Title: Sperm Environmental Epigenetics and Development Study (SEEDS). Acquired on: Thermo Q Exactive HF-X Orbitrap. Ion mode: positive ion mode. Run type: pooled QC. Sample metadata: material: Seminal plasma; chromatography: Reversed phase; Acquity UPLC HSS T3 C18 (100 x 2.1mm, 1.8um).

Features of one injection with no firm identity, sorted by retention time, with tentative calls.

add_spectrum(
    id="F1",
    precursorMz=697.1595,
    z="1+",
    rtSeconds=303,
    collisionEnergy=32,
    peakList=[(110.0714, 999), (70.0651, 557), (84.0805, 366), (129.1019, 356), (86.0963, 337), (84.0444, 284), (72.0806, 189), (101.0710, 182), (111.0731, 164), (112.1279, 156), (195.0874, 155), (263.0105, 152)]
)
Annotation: Best ion formula, uncertain: C33H29ClF3N6O4S+. The spectrum may be mixed.
Structure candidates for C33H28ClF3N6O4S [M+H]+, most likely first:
  Cc1cc(-c2cc(Cl)ccc2OCCn2c(C)nc3cc(C(F)(F)F)c(N4CCN(C)CC4)c(C#N)c3c2=O)c2scc(C(=O)O)c2n1 13%
  other 87%
Assigned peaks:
  70.0651 C4H8N+
  72.0806 C4H10N+
  84.0444 C4H6NO+
  84.0805 C5H10N+
  86.0963 C5H12N+
  101.0710 C4H9N2O+
  110.0714 C5H8N3+
  129.1019 C6H13N2O+
  195.0874 C8H11N4O2+

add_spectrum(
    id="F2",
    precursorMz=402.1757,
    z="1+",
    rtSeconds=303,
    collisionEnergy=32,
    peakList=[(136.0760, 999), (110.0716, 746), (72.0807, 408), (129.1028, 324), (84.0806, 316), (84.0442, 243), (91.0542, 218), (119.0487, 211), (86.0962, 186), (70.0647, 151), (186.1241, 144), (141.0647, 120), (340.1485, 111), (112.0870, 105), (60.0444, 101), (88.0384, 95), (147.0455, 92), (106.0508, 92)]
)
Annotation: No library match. No confident formula. Fragments with one fitting formula: 136.0760 C8H10NO+, 129.1028 C6H13N2O+, 112.0870 C5H10N3+, 110.0716 C5H8N3+, 91.0542 C7H7+, 86.0962 C5H12N+, 84.0806 C5H10N+, 84.0442 C4H6NO+, 72.0807 C4H10N+, 70.0647 C4H8N+, 60.0444 C2H6NO+. Commonly read as 136.0760 (tyrosine immonium), 110.0716 (histidine immonium), 91.0542 (benzyl or tropylium), though other structures fit.

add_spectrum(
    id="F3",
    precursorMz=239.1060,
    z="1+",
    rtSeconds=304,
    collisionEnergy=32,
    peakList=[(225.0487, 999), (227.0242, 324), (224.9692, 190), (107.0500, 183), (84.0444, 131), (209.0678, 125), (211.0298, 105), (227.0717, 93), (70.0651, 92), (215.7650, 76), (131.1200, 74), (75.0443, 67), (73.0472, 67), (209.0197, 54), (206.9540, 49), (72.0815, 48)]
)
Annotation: Best ion formula, uncertain: C8H19N2O4S+. The spectrum may be mixed.

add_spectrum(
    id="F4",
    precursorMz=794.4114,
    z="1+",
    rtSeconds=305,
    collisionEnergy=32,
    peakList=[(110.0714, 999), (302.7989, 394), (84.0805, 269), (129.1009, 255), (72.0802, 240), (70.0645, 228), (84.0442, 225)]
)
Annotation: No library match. No confident formula. Fragments with one fitting formula: 110.0714 C5H8N3+, 84.0805 C5H10N+, 84.0442 C4H6NO+. Commonly read as 110.0714 (histidine immonium), 84.0805 (lysine or pipecolate immonium), 84.0442 (glutamate or glutamine fragment), though other structures fit.

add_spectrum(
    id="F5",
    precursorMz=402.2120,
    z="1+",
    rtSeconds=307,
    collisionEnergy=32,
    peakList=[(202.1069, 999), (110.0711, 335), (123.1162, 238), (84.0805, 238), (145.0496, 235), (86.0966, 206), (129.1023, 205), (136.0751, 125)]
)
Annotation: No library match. No confident formula. Fragments with one fitting formula: 145.0496 C6H9O4+, 129.1023 C6H13N2O+, 110.0711 C5H8N3+, 86.0966 C5H12N+, 84.0805 C5H10N+. Commonly read as 110.0711 (histidine immonium), 86.0966 (leucine or isoleucine immonium), 84.0805 (lysine or pipecolate immonium), though other structures fit.

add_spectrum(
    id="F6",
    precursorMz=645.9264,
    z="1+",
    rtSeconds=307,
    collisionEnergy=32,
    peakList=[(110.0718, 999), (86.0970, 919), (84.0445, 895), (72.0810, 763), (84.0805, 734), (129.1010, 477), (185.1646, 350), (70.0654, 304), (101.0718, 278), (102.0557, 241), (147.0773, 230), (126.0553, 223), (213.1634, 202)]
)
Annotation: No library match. No confident formula. Fragments with one fitting formula: 126.0553 C6H8NO2+, 86.0970 C5H12N+, 84.0805 C5H10N+, 84.0445 C4H6NO+, 72.0810 C4H10N+, 70.0654 C4H8N+. Commonly read as 86.0970 (leucine or isoleucine immonium), 84.0805 (lysine or pipecolate immonium), 84.0445 (glutamate or glutamine fragment), though other structures fit.

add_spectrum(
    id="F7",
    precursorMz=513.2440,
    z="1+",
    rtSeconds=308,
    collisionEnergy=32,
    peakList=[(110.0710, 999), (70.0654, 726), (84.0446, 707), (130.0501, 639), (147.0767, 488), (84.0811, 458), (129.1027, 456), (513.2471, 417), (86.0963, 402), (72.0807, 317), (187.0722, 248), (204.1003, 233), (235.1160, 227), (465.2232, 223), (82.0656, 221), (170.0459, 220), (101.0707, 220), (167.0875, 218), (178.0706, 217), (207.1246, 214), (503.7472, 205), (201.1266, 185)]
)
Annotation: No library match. No confident formula. Fragments with one fitting formula: 147.0767 C5H11N2O3+, 130.0501 C5H8NO3+, 129.1027 C6H13N2O+, 110.0710 C5H8N3+, 101.0707 C4H9N2O+, 86.0963 C5H12N+, 84.0811 C5H10N+, 84.0446 C4H6NO+, 82.0656 C5H8N+, 72.0807 C4H10N+, 70.0654 C4H8N+. Commonly read as 110.0710 (histidine immonium), 86.0963 (leucine or isoleucine immonium), 84.0811 (lysine or pipecolate immonium), though other structures fit.

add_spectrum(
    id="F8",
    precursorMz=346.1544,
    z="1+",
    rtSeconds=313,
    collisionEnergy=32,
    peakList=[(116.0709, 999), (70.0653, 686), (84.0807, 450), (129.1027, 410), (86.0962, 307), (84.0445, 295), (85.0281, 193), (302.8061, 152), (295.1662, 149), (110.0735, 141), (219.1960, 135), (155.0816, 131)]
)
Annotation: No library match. Ranked ion formulas (unconfirmed): C21H20N3O2+ (77% of fragment height); C13H24N5O4S+ (77% of fragment height). Fragments with one fitting formula: 155.0816 C7H11N2O2+, 129.1027 C6H13N2O+, 116.0709 C5H10NO2+, 86.0962 C5H12N+, 85.0281 C4H5O2+, 84.0807 C5H10N+, 84.0445 C4H6NO+, 70.0653 C4H8N+. Commonly read as 86.0962 (leucine or isoleucine immonium), 84.0807 (lysine or pipecolate immonium), 84.0445 (glutamate or glutamine fragment), though other structures fit.

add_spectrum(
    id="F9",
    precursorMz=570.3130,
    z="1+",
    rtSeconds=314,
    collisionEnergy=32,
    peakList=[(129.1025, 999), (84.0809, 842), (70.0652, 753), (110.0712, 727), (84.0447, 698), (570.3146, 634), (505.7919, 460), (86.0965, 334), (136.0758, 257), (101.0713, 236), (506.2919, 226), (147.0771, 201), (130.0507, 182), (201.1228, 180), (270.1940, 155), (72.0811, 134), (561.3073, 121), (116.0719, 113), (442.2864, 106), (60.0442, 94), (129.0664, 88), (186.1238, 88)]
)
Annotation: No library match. No confident formula. Fragments with one fitting formula: 147.0771 C5H11N2O3+, 136.0758 C8H10NO+, 129.1025 C6H13N2O+, 129.0664 C5H9N2O2+, 110.0712 C5H8N3+, 101.0713 C4H9N2O+, 86.0965 C5H12N+, 84.0809 C5H10N+, 84.0447 C4H6NO+, 72.0811 C4H10N+, 70.0652 C4H8N+, 60.0442 C2H6NO+. Commonly read as 136.0758 (tyrosine immonium), 110.0712 (histidine immonium), 86.0965 (leucine or isoleucine immonium), though other structures fit. The spectrum may be mixed.

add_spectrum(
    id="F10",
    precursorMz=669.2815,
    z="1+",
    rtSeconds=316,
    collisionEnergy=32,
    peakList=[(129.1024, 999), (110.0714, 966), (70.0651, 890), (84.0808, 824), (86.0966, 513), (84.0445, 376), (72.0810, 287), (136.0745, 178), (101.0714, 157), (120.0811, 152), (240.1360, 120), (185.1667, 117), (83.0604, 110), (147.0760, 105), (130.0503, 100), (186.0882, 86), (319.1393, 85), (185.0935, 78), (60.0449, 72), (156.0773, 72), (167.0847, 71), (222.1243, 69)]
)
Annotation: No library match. Ranked ion formulas (unconfirmed): C26H45N4O16+ (94% of fragment height). Fragments with one fitting formula: 156.0773 C6H10N3O2+, 147.0760 C5H11N2O3+, 130.0503 C5H8NO3+, 129.1024 C6H13N2O+, 120.0811 C8H10N+, 110.0714 C5H8N3+, 101.0714 C4H9N2O+, 86.0966 C5H12N+, 84.0808 C5H10N+, 84.0445 C4H6NO+, 83.0604 C4H7N2+, 72.0810 C4H10N+, 70.0651 C4H8N+, 60.0449 C2H6NO+. Commonly read as 120.0811 (phenylalanine immonium), 110.0714 (histidine immonium), 86.0966 (leucine or isoleucine immonium), though other structures fit. The spectrum may be mixed.

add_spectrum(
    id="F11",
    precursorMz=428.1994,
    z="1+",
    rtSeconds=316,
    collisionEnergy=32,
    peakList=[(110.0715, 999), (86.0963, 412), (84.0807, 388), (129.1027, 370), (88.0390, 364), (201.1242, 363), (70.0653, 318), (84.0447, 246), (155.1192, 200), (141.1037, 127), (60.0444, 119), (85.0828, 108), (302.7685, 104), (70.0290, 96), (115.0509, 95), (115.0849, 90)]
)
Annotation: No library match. No confident formula. Fragments with one fitting formula: 129.1027 C6H13N2O+, 115.0509 C4H7N2O2+, 110.0715 C5H8N3+, 88.0390 C3H6NO2+, 86.0963 C5H12N+, 84.0807 C5H10N+, 84.0447 C4H6NO+, 70.0653 C4H8N+, 70.0290 C3H4NO+, 60.0444 C2H6NO+. Commonly read as 110.0715 (histidine immonium), 86.0963 (leucine or isoleucine immonium), 84.0807 (lysine or pipecolate immonium), though other structures fit. The spectrum may be mixed.

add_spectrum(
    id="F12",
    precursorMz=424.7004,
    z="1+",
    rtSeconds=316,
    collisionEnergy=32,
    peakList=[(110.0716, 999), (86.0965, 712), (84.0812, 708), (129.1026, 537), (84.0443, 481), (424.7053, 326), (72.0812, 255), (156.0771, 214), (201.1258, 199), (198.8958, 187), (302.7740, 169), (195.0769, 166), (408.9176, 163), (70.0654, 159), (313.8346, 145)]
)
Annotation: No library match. No confident formula. Fragments with one fitting formula: 156.0771 C6H10N3O2+, 129.1026 C6H13N2O+, 110.0716 C5H8N3+, 86.0965 C5H12N+, 84.0812 C5H10N+, 84.0443 C4H6NO+, 72.0812 C4H10N+, 70.0654 C4H8N+. Commonly read as 110.0716 (histidine immonium), 86.0965 (leucine or isoleucine immonium), 84.0812 (lysine or pipecolate immonium), though other structures fit. The spectrum may be mixed.

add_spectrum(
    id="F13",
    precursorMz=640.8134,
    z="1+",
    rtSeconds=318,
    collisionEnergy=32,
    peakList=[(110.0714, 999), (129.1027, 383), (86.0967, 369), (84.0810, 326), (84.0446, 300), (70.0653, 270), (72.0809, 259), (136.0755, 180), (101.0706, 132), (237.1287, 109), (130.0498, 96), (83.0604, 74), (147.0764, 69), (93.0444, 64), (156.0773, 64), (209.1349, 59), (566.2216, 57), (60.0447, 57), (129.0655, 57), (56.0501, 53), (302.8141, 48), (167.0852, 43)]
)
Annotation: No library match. No confident formula. Fragments with one fitting formula: 156.0773 C6H10N3O2+, 147.0764 C5H11N2O3+, 136.0755 C8H10NO+, 130.0498 C5H8NO3+, 129.1027 C6H13N2O+, 129.0655 C5H9N2O2+, 110.0714 C5H8N3+, 101.0706 C4H9N2O+, 93.0444 C5H5N2+, 86.0967 C5H12N+, 84.0810 C5H10N+, 84.0446 C4H6NO+, 83.0604 C4H7N2+, 72.0809 C4H10N+, 70.0653 C4H8N+, 60.0447 C2H6NO+, 56.0501 C3H6N+. Commonly read as 136.0755 (tyrosine immonium), 110.0714 (histidine immonium), 86.0967 (leucine or isoleucine immonium), though other structures fit.

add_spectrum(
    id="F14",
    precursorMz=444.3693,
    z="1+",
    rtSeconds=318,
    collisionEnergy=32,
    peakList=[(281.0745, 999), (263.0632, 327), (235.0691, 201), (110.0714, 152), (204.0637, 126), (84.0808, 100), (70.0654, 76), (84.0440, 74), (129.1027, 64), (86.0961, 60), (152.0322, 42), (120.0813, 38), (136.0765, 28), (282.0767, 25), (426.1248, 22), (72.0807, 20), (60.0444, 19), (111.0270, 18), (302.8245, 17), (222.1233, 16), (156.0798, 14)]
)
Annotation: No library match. No confident formula. Fragments with one fitting formula: 129.1027 C6H13N2O+, 110.0714 C5H8N3+, 86.0961 C5H12N+, 84.0808 C5H10N+, 84.0440 C4H6NO+, 70.0654 C4H8N+. Commonly read as 110.0714 (histidine immonium), though other structures fit. The spectrum may be mixed.

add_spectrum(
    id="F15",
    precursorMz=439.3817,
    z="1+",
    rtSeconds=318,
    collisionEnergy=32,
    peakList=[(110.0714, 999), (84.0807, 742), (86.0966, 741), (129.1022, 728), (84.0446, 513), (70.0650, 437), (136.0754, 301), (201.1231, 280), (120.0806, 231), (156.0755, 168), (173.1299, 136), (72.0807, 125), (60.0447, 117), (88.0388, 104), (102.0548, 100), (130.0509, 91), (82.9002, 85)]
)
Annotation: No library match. No confident formula. Fragments with one fitting formula: 136.0754 C8H10NO+, 129.1022 C6H13N2O+, 120.0806 C8H10N+, 110.0714 C5H8N3+, 102.0548 C4H8NO2+, 88.0388 C3H6NO2+, 86.0966 C5H12N+, 84.0807 C5H10N+, 84.0446 C4H6NO+, 72.0807 C4H10N+, 70.0650 C4H8N+, 60.0447 C2H6NO+. Commonly read as 136.0754 (tyrosine immonium), 120.0806 (phenylalanine immonium), 110.0714 (histidine immonium), though other structures fit. The spectrum may be mixed.

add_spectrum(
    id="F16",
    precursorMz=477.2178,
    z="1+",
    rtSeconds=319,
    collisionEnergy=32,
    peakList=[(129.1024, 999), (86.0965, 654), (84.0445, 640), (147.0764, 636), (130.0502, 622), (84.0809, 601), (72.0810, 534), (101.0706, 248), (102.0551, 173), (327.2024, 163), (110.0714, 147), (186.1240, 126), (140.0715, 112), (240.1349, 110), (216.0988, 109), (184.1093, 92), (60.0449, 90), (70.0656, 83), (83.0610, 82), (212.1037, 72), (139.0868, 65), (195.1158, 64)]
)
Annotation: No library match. No confident formula. Fragments with one fitting formula: 147.0764 C5H11N2O3+, 139.0868 C7H11N2O+, 130.0502 C5H8NO3+, 129.1024 C6H13N2O+, 110.0714 C5H8N3+, 102.0551 C4H8NO2+, 101.0706 C4H9N2O+, 86.0965 C5H12N+, 84.0809 C5H10N+, 84.0445 C4H6NO+, 83.0610 C4H7N2+, 72.0810 C4H10N+, 70.0656 C4H8N+, 60.0449 C2H6NO+. Commonly read as 86.0965 (leucine or isoleucine immonium), 84.0809 (lysine or pipecolate immonium), 84.0445 (glutamate or glutamine fragment), though other structures fit. The spectrum may be mixed.

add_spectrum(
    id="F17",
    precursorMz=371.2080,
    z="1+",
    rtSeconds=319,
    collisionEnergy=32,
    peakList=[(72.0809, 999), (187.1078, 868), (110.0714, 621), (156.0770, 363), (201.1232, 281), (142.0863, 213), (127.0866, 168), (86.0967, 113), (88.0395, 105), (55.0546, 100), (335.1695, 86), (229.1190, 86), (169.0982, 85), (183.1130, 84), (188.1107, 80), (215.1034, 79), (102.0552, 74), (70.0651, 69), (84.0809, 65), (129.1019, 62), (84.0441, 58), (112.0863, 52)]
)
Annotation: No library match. Ranked ion formulas (unconfirmed): C20H27N4O3+ (83% of fragment height). Top candidate: [M+H]+ of C20H26N4O3. Under C20H27N4O3+: main product ions: 201.1232 C9H17N2O3+, 187.1078 C8H15N2O3+, 183.1130 C9H15N2O2+, 169.0982 C8H13N2O2+, 156.0770 C6H10N3O2+, 142.0863 C7H12NO2+, 129.1019 C6H13N2O+, 127.0866 C6H11N2O+, 112.0863 C5H10N3+, 110.0714 C5H8N3+, 102.0552 C4H8NO2+, 88.0395 C3H6NO2+, 86.0967 C5H12N+, 84.0809 C5H10N+, 84.0441 C4H6NO+, 72.0809 C4H10N+, 70.0651 C4H8N+, 55.0546 C4H7+. The spectrum may be mixed.

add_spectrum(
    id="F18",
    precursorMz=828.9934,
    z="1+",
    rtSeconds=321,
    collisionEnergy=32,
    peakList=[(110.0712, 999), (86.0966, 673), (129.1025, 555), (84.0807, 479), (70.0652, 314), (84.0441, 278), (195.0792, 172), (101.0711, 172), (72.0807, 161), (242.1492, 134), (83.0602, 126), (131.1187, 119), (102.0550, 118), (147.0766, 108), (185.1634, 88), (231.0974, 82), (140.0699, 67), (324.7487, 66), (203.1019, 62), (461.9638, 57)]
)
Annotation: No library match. No confident formula. Fragments with one fitting formula: 147.0766 C5H11N2O3+, 129.1025 C6H13N2O+, 110.0712 C5H8N3+, 102.0550 C4H8NO2+, 101.0711 C4H9N2O+, 86.0966 C5H12N+, 84.0807 C5H10N+, 84.0441 C4H6NO+, 83.0602 C4H7N2+, 72.0807 C4H10N+, 70.0652 C4H8N+. Commonly read as 110.0712 (histidine immonium), 86.0966 (leucine or isoleucine immonium), 84.0807 (lysine or pipecolate immonium), though other structures fit.

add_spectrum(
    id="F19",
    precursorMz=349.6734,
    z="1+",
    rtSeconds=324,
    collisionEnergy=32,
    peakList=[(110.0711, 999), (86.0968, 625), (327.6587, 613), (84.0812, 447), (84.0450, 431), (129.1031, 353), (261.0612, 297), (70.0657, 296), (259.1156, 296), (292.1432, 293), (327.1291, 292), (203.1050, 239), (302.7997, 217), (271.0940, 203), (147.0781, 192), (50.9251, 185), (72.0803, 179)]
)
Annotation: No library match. No confident formula. Fragments with one fitting formula: 110.0711 C5H8N3+, 86.0968 C5H12N+, 84.0812 C5H10N+, 84.0450 C4H6NO+, 72.0803 C4H10N+, 70.0657 C4H8N+. Commonly read as 110.0711 (histidine immonium), 86.0968 (leucine or isoleucine immonium), 84.0812 (lysine or pipecolate immonium), though other structures fit. The spectrum may be mixed.

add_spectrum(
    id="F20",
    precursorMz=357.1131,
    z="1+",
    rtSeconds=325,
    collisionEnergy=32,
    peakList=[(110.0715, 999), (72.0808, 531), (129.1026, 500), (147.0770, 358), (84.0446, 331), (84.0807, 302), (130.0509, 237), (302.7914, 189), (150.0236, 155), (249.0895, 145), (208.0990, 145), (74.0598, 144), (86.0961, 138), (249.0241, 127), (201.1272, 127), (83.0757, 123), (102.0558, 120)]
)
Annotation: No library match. No confident formula. Fragments with one fitting formula: 147.0770 C5H11N2O3+, 129.1026 C6H13N2O+, 110.0715 C5H8N3+, 86.0961 C5H12N+, 84.0807 C5H10N+, 84.0446 C4H6NO+, 74.0598 C3H8NO+, 72.0808 C4H10N+. Commonly read as 110.0715 (histidine immonium), 84.0807 (lysine or pipecolate immonium), 84.0446 (glutamate or glutamine fragment), though other structures fit. The spectrum may be mixed.

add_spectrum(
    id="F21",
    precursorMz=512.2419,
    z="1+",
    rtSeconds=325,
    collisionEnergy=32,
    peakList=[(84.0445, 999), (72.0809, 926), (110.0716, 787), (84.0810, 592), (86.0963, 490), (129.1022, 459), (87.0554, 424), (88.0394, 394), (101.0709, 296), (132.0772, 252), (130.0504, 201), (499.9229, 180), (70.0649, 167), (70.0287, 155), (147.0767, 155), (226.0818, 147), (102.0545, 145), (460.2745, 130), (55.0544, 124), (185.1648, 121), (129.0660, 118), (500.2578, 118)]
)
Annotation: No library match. No confident formula. Fragments with one fitting formula: 147.0767 C5H11N2O3+, 130.0504 C5H8NO3+, 129.1022 C6H13N2O+, 129.0660 C5H9N2O2+, 110.0716 C5H8N3+, 102.0545 C4H8NO2+, 101.0709 C4H9N2O+, 88.0394 C3H6NO2+, 87.0554 C3H7N2O+, 86.0963 C5H12N+, 84.0810 C5H10N+, 84.0445 C4H6NO+, 72.0809 C4H10N+, 70.0649 C4H8N+, 70.0287 C3H4NO+, 55.0544 C4H7+. Commonly read as 110.0716 (histidine immonium), 86.0963 (leucine or isoleucine immonium), 84.0810 (lysine or pipecolate immonium), though other structures fit. The spectrum may be mixed.

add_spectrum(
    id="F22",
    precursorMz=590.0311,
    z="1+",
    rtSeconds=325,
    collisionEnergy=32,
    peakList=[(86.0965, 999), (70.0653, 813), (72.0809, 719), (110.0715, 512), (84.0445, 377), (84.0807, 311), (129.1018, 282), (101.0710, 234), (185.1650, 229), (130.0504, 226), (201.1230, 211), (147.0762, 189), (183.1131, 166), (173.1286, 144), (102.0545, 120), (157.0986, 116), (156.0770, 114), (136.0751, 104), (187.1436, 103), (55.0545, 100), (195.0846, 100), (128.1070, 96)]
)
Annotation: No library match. No confident formula. Fragments with one fitting formula: 173.1286 C8H17N2O2+, 156.0770 C6H10N3O2+, 147.0762 C5H11N2O3+, 130.0504 C5H8NO3+, 128.1070 C7H14NO+, 110.0715 C5H8N3+, 102.0545 C4H8NO2+, 101.0710 C4H9N2O+, 86.0965 C5H12N+, 84.0807 C5H10N+, 84.0445 C4H6NO+, 72.0809 C4H10N+, 70.0653 C4H8N+, 55.0545 C4H7+. Commonly read as 110.0715 (histidine immonium), 86.0965 (leucine or isoleucine immonium), 84.0807 (lysine or pipecolate immonium), though other structures fit. The spectrum may be mixed.
